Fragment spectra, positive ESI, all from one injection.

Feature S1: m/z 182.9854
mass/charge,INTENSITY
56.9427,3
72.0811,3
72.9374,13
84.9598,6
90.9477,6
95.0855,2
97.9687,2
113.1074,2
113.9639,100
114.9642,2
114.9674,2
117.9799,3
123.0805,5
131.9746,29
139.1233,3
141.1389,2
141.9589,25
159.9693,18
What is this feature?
Reads as inorganic or metal-containing ion. Confidence 0.80. It comes off at 4.6 min.

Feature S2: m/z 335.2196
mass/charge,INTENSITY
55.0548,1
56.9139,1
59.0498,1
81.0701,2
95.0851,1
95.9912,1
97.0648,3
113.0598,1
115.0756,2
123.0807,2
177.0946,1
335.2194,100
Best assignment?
Best ion formula, uncertain: C18H32NaO4+. A better scan would help confirm this. Confidence 0.85. It comes off at 4.6 min.
Fragment ions: 335.2194 precursor | 123.0807 C8H11O+ | 115.0756 C6H11O2+ | 113.0598 C6H9O2+ | 97.0648 C6H9O+ | 95.0851 C7H11+ | 81.0701 C6H9+ | 59.0498 C3H7O+ | 55.0548 C4H7+

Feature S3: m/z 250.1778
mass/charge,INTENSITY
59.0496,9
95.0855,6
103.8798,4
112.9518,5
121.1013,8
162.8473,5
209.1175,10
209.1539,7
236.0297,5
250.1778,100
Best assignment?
Ion formula C13H25NNaO2+; adduct and structure open. Likely class: Fatty Acyls. Another ion of the same compound would help confirm this. Confidence 0.98. It comes off at 4.5 min.
Fragment ions: 250.1778 precursor | 209.1539 C13H21O2+ (loss of H4NNa) | 121.1013 C9H13+ | 95.0855 C7H11+ | 59.0496 C3H7O+

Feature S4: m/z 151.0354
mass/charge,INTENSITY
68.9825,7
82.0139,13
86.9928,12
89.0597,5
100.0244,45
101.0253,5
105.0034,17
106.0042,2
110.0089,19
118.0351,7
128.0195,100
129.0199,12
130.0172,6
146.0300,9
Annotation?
Probably not a sample metabolite as such: magnesium adduct ion, MgC5H7N2O2+. Confidence 0.79. It comes off at 4.4 min.

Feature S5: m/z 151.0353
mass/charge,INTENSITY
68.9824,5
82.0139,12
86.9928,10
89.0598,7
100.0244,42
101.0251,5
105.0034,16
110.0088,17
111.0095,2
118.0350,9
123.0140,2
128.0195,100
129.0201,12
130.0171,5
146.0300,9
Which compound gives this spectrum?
Probably not a sample metabolite as such: magnesium adduct ion, MgC5H7N2O2+. Confidence 0.79. It comes off at 4.6 min.

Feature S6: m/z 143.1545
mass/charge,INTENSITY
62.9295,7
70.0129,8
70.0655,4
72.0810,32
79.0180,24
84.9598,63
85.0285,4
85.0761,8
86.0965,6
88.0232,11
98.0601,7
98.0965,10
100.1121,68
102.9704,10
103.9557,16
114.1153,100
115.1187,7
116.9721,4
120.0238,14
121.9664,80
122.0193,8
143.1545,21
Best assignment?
Likely formula C8H18N2 ([M+H]+, ion C8H19N2+). Confidence 0.73. It comes off at 4.5 min.
Fragment ions: 143.1545 precursor | 100.1121 C6H14N+ (loss of C2H5N) | 98.0965 C6H12N+ (loss of C2H7N) | 86.0965 C5H12N+ (loss of C3H7N) | 85.0761 C4H9N2+ (loss of C4H10) | 72.0810 C4H10N+ (loss of C4H9N)

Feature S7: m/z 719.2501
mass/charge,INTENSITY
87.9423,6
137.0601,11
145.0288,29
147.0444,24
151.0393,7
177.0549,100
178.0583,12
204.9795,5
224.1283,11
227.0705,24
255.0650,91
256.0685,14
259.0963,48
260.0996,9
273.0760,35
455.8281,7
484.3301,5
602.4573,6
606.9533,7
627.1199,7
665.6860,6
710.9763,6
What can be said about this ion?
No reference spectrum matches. Tentative formulas, best first: C30H43N2O18+ (score 0.16, explains 76%). By mass alone: 137.0601 C8H9O2+. It comes off at 4.5 min.

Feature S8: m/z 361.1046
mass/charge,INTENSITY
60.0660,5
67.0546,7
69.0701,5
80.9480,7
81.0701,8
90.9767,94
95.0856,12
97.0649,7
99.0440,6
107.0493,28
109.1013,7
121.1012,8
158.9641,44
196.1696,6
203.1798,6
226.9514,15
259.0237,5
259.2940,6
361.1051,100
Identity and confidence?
Ion formula C20H18NaO5+; adduct and structure open. Another ion of the same compound would help confirm this. Some main peaks are unassigned, so the spectrum may be mixed. It comes off at 4.5 min.

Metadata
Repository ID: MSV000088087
